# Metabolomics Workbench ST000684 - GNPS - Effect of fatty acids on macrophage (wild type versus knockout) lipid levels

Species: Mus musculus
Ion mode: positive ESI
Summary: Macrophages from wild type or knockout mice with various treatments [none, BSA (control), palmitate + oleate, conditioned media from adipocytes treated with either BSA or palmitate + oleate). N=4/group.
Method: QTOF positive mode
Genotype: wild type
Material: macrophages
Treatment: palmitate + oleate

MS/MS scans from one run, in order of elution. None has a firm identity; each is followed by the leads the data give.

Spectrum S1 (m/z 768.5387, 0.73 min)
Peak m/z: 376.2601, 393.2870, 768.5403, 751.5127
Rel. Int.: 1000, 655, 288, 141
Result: Tentatively CC(C)(C)C(=O)Nc1cc(NC(=O)C(C)(C)C)cc(NC(=O)C(C)(C)C)c1 (C21H33N3O3, [2M+NH4]+). Likely class: Benzene and substituted derivatives. This ion alone may not settle the call. (p = 0.65).
Annotated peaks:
768.5403: C42H70N7O6+ (precursor)
751.5127: C42H67N6O6+ loss of NH3
393.2870: C21H37N4O3+
376.2601: C21H34N3O3+

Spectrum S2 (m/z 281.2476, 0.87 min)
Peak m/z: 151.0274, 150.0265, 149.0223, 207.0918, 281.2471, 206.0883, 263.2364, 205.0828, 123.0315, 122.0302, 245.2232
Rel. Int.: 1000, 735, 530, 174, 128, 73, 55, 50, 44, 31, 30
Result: Ion formula probably C18H33O2+. This ion alone may not settle the call. Much of the strong signal is not assigned to this ion.

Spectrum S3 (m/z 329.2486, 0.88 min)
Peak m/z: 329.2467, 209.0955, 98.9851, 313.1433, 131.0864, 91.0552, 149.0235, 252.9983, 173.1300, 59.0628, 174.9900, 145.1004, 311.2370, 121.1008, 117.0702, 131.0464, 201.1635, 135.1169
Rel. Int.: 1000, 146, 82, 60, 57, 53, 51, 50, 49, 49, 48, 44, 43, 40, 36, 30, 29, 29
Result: The ion is C22H33O2+.

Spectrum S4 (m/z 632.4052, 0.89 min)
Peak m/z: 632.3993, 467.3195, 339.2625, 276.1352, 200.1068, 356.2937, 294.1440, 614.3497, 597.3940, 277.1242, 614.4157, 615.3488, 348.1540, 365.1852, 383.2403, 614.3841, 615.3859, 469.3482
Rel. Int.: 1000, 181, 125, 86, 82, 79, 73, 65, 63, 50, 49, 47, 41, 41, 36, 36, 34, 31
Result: Tentatively CCCCCCCCCCCCCC(=O)NCC(=O)NC(C)C(=O)NC(CCC(N)=O)C(=O)NC(Cc1ccccc1)C(=O)O or a related isomer (C33H53N5O7, [M+H]+). A better scan would help confirm this. (p = 0.54).
Annotated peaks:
632.3993: C33H54N5O7+ (precursor)
467.3195: C31H39N4+ loss of C2H15NO7
365.1852: C19H27NO6+•
356.2937: C24H38NO+
348.1540: C17H22N3O5+
294.1440: C14H20N3O4+
277.1242: C19H17O2+
276.1352: C14H18N3O3+
200.1068: C13H14NO+
Candidates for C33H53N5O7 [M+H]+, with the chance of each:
0.54 CCCCCCCCCCCCCC(=O)NCC(=O)NC(C)C(=O)NC(CCC(N)=O)C(=O)NC(Cc1ccccc1)C(=O)O
0.46 other

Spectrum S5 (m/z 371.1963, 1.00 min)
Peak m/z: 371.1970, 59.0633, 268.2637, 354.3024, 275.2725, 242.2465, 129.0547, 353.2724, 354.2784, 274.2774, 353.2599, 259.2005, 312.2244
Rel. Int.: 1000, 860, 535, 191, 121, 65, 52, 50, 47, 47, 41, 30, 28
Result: The ion is C21H27N2O4+. This ion alone may not settle the call.

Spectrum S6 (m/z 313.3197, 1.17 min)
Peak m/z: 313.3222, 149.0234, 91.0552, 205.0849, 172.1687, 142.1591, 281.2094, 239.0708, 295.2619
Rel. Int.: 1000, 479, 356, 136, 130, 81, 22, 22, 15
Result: Likely formula C19H40N2O ([M+H]+, ion C19H41N2O+).

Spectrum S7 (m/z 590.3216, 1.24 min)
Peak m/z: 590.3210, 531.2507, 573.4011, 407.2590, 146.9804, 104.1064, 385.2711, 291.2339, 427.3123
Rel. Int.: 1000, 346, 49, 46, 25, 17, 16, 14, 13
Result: Likely the lipid LPC 22:6 (C30H50NO7P, [M+Na]+). (p = 0.74).
Annotated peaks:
590.3210: C30H50NNaO7P+ (precursor)
531.2507: C27H41NaO7P+ loss of C3H9N
407.2590: C27H35O3+ loss of C3H15NNaO4P
104.1064: C5H14NO+

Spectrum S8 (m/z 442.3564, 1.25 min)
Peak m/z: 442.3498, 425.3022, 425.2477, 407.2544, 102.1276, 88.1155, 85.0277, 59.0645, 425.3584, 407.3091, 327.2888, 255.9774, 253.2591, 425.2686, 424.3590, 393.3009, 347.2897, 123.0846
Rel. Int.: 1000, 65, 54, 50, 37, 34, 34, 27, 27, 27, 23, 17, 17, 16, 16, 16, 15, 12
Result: Low-mass fragments fit 102.1276 C6H16N+, 85.0277 C4H5O2+. No confident formula. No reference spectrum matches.

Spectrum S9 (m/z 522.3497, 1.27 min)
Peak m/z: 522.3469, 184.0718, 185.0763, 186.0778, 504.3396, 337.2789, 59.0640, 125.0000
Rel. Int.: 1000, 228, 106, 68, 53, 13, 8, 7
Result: Ion formula probably C26H51NO7P+. What was isolated is the M+2 isotope of that ion. (p = 0.69)

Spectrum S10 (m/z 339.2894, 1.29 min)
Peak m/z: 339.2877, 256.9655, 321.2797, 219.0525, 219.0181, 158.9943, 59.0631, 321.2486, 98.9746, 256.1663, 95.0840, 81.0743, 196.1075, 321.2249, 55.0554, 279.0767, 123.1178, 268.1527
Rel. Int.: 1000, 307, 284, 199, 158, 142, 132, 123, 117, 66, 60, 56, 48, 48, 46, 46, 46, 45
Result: Ion formula probably C21H39O3+.

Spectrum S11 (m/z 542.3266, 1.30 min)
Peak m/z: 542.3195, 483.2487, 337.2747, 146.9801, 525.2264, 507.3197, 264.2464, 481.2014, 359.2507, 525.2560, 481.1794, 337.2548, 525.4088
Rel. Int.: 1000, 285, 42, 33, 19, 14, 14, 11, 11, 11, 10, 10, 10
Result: Likely formula C26H50NO7P ([M+Na]+, ion C26H50NNaO7P+). Likely class: Glycerophospholipids. (p = 0.92).
Annotated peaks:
542.3195: C26H50NNaO7P+ (precursor)
483.2487: C23H41NaO7P+ loss of C3H9N
337.2747: C21H37O3+

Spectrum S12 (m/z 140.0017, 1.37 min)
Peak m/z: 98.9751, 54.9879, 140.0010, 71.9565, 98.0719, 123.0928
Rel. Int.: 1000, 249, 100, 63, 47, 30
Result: Reads as inorganic or metal-containing ion. (p = 0.80)

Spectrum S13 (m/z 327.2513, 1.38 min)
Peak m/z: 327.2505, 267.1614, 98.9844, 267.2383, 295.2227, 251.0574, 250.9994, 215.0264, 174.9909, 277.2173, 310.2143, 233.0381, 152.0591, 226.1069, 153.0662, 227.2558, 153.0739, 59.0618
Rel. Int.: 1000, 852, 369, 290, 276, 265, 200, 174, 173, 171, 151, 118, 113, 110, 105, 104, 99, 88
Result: Ion formula probably C19H35O4+. A better scan would help confirm this.

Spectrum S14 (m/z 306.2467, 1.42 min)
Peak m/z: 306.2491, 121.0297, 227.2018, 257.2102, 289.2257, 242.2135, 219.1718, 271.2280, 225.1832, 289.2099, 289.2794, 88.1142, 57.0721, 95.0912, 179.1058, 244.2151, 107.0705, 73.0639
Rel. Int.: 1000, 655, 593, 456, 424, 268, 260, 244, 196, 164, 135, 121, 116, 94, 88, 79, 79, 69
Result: No confident formula. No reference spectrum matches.

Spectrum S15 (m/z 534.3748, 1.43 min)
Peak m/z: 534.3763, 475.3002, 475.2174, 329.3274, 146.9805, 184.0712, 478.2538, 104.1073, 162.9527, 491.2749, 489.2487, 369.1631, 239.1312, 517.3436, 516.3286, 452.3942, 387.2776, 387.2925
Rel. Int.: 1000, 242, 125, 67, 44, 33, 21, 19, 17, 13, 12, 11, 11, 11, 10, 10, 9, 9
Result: Precursor loses C3H9N to 475.3002. Low-mass fragments fit 104.1073 C5H14NO+. No confident formula. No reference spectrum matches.

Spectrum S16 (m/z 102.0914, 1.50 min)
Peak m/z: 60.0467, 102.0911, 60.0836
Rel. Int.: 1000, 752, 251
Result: Ion formula probably C5H12NO+.

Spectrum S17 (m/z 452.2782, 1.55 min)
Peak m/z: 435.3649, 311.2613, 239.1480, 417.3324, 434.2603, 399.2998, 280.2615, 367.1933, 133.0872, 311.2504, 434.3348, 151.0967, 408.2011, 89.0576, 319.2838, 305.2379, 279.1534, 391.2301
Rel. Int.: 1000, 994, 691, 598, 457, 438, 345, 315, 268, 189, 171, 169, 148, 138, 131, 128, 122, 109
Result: No confident formula. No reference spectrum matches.

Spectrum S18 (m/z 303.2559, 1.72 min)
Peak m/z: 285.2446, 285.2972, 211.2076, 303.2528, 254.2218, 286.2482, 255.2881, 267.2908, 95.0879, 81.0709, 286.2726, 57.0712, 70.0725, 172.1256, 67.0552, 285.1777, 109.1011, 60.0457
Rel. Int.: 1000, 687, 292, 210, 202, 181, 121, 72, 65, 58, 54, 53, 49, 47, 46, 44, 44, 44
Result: Precursor loses H2O to 285.2446. Low-mass fragments fit 81.0709 C6H9+. No confident formula. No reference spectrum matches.

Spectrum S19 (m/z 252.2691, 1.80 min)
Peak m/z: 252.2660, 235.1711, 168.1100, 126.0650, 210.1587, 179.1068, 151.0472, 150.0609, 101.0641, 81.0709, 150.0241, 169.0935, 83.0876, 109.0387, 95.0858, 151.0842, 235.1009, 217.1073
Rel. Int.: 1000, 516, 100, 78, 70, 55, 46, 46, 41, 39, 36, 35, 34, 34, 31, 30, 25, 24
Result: Low-mass fragments fit 95.0858 C7H11+, 81.0709 C6H9+. No confident formula. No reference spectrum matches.

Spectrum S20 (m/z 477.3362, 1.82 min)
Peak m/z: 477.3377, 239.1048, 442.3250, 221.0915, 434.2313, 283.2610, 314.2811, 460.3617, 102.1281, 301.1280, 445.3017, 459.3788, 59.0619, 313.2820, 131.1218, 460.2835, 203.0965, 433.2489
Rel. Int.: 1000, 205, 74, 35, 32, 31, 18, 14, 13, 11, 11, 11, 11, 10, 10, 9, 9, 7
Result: Ion formula probably C24H49N2O5S+. (p = 0.56).
Annotated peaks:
477.3377: C24H49N2O5S+ (precursor)
239.1048: C8H19N2O4S+
102.1281: C6H16N+
Candidates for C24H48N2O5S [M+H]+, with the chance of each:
0.13 CCCCCCCCCCCCCCCC(=O)OCCN1CCN(CCS(=O)(=O)O)CC1 (in silico)
0.87 other

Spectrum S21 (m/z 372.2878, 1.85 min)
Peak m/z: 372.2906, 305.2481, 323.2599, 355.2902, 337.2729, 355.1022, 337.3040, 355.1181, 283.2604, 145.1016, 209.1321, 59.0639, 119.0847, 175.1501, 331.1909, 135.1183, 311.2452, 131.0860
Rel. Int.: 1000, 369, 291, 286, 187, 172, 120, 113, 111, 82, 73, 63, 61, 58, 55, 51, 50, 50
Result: Ion formula probably C24H38NO2+. A better scan would help confirm this.

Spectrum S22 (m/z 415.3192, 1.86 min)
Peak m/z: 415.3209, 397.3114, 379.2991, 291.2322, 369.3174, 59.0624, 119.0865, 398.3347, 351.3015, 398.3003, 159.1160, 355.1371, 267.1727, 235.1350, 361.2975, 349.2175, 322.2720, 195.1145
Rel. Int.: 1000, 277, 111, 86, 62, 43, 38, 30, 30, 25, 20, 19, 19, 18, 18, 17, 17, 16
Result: Ion formula probably C27H43O3+. (p = 0.67).
Annotated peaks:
415.3209: C27H43O3+ (precursor)
397.3114: C27H41O2+ loss of H2O
379.2991: C27H39O+ loss of 2 H2O
369.3174: C26H41O+ loss of CH2O2
291.2322: C19H31O2+ loss of C8H12O
159.1160: C12H15+
119.0865: C9H11+
Candidates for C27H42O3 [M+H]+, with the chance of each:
0.16 CCC1(C)CCCC2(C)C1CCC1(C)C2CC(O)C2(C)C3=C(CCC12)C(C)OC3=O
0.84 other

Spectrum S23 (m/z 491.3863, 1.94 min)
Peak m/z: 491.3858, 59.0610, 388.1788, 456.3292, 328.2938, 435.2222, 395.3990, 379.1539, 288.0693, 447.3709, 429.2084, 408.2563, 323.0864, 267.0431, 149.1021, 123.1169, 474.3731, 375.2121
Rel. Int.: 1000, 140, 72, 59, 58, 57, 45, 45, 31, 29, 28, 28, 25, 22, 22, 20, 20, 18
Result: Low-mass fragments fit 123.1169 C9H15+, 59.0610 C2H7N2+. No confident formula. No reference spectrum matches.

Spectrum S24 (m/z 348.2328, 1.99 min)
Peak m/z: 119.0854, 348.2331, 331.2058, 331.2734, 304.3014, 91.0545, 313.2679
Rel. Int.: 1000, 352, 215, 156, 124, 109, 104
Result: Likely formula C24H26O ([M+NH4]+, ion C24H30NO+). (p = 0.87).
Annotated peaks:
348.2331: C24H30NO+ (precursor)
331.2058: C24H27O+ loss of NH3
119.0854: C9H11+
91.0545: C7H7+
Candidates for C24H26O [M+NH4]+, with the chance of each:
0.18 2,4-Bis(1-methyl-1-phenylethyl)phenol, CC(C)(c1ccccc1)c1ccc(O)c(C(C)(C)c2ccccc2)c1
0.03 3,5-bis(2-phenylpropan-2-yl)phenol, CC(C)(c1ccccc1)c1cc(O)cc(C(C)(C)c2ccccc2)c1
0.79 other

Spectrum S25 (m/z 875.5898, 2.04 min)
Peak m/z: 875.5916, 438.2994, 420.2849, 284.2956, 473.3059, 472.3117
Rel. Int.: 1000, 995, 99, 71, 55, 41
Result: Likely the lipid LPE O-16:1 (C21H44NO6P, [2M+H]+). This ion alone may not settle the call. (p = 0.81).
Annotated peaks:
875.5916: C42H89N2O12P2+ (precursor)
420.2849: C21H43NO5P+
284.2956: C18H38NO+
